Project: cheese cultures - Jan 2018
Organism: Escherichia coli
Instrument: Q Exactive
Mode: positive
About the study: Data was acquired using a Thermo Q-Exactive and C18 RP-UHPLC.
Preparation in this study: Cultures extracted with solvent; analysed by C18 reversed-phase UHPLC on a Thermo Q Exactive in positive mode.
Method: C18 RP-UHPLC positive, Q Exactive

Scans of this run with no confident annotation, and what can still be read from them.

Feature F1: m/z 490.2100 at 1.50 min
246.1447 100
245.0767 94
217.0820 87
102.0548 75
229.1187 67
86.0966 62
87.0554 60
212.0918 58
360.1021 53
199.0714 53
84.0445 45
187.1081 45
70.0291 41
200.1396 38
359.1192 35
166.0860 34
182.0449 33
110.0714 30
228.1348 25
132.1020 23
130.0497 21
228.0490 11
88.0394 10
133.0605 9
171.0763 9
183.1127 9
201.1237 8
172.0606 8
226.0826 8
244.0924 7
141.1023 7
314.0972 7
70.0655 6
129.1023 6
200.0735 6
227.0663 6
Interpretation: Low-mass fragments fit 102.0548 C4H8NO2+, 87.0554 C3H7N2O+, 86.0966 C5H12N+, 84.0445 C4H6NO+, 70.0291 C3H4NO+. Commonly read as 86.0966 (leucine or isoleucine immonium), 84.0445 (glutamate or glutamine fragment), though other structures fit.

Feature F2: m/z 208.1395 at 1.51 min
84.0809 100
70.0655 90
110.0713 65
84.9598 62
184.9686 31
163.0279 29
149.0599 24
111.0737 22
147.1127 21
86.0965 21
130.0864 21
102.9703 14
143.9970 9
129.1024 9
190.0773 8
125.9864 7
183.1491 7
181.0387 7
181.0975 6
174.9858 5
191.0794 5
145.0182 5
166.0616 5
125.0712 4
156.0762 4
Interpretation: Not annotated.

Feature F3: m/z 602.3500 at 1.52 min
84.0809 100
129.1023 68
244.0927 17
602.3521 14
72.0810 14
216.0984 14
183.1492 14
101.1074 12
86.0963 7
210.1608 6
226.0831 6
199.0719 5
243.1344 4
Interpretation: Low-mass fragments fit 129.1023 C6H13N2O+, 101.1074 C5H13N2+, 86.0963 C5H12N+, 84.0809 C5H10N+, 72.0810 C4H10N+. Commonly read as 84.0809 (lysine or pipecolate immonium), though other structures fit.

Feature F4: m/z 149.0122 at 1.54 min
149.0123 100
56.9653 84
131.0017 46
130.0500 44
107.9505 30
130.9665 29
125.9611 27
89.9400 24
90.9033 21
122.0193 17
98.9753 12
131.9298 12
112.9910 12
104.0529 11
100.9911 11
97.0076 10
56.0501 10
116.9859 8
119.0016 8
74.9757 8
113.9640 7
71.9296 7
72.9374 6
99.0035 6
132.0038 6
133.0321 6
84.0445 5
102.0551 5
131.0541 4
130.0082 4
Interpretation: Precursor loses H2O to 131.0017, 2 H2O to 112.9910. Low-mass fragments fit 84.0445 C4H6NO+, 56.0501 C3H6N+.

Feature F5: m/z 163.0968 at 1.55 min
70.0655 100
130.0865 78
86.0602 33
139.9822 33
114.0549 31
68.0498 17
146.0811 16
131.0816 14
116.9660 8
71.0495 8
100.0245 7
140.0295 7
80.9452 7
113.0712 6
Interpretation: Low-mass fragments fit 131.0816 C5H11N2O2+, 86.0602 C4H8NO+, 71.0495 C4H7O+, 70.0655 C4H8N+, 68.0498 C4H6N+. Commonly read as 70.0655 (proline immonium), though other structures fit.

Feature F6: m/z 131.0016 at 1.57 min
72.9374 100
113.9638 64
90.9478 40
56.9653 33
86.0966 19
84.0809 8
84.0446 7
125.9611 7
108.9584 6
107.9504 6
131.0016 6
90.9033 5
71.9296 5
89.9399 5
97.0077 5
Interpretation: Likely inorganic or metal-containing ion.

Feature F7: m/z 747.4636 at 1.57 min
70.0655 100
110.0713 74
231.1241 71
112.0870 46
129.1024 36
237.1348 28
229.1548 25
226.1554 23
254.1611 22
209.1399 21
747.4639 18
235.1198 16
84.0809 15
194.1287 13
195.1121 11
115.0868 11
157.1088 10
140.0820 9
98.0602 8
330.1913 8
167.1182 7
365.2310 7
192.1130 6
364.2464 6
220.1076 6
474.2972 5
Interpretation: Low-mass fragments fit 129.1024 C6H13N2O+, 112.0870 C5H10N3+, 110.0713 C5H8N3+, 84.0809 C5H10N+, 70.0655 C4H8N+. Commonly read as 110.0713 (histidine immonium), 70.0655 (proline immonium), though other structures fit.

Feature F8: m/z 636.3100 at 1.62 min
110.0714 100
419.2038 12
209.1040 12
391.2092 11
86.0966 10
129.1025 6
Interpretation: Fragment formulas: 209.1040 C9H13N4O2+, 129.1025 C6H13N2O+, 110.0714 C5H8N3+, 86.0966 C5H12N+. C27H42N9O9+; most likely C27H41N9O9 as [M+H]+. No structure assigned.

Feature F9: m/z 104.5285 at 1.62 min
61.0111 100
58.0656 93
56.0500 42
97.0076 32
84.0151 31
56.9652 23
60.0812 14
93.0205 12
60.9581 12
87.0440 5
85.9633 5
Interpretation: No annotation.

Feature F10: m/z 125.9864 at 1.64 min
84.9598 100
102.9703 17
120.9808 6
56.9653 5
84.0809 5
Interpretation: Likely calcium adduct ion: CaC3H4NO2+.

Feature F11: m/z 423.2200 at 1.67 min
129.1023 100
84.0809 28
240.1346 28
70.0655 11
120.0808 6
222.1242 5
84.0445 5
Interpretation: Low-mass fragments fit 129.1023 C6H13N2O+, 120.0808 C8H10N+, 84.0809 C5H10N+, 70.0655 C4H8N+. Commonly read as 84.0809 (lysine or pipecolate immonium), though other structures fit. Formula candidates: C15H31N6O8+, score 0.17.

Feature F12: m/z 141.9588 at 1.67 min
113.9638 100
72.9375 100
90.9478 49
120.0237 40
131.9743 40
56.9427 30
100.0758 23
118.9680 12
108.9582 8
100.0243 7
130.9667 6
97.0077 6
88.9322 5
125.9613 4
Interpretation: Likely inorganic or metal-containing ion.

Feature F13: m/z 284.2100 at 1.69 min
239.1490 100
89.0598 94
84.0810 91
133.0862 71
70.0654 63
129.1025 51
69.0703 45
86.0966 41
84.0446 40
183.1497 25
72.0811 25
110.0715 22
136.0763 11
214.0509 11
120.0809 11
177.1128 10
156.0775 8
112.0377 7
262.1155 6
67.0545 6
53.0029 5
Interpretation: Low-mass fragments fit 129.1025 C6H13N2O+, 86.0966 C5H12N+, 84.0810 C5H10N+, 70.0654 C4H8N+, 69.0703 C5H9+. Commonly read as 86.0966 (leucine or isoleucine immonium), 84.0810 (lysine or pipecolate immonium), 70.0654 (proline immonium), though other structures fit.

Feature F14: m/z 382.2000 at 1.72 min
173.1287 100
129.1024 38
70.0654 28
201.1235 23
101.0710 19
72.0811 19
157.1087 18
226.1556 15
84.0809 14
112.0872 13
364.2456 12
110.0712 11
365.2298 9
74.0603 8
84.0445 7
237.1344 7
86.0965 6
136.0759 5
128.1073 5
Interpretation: Low-mass fragments fit 173.1287 C8H17N2O2+, 129.1024 C6H13N2O+, 101.0710 C4H9N2O+, 72.0811 C4H10N+, 70.0654 C4H8N+. Commonly read as 70.0654 (proline immonium), though other structures fit.

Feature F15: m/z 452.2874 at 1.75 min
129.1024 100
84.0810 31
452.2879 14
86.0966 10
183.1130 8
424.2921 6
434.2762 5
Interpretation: Fragment formulas: 434.2762 C22H36N5O4+, 424.2921 C21H38N5O4+, 183.1130 C9H15N2O2+, 129.1024 C6H13N2O+, 86.0966 C5H12N+, 84.0810 C5H10N+. Ion formula probably C22H38N5O5+.

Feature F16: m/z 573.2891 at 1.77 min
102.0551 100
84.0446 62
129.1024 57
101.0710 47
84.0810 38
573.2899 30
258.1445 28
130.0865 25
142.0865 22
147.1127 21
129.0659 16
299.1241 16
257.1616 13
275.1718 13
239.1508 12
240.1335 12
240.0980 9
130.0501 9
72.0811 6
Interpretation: Low-mass fragments fit 129.1024 C6H13N2O+, 102.0551 C4H8NO2+, 101.0710 C4H9N2O+, 84.0810 C5H10N+, 84.0446 C4H6NO+. Commonly read as 84.0810 (lysine or pipecolate immonium), 84.0446 (glutamate or glutamine fragment), though other structures fit. Formula candidates: C24H41N6O10+, score 0.10.
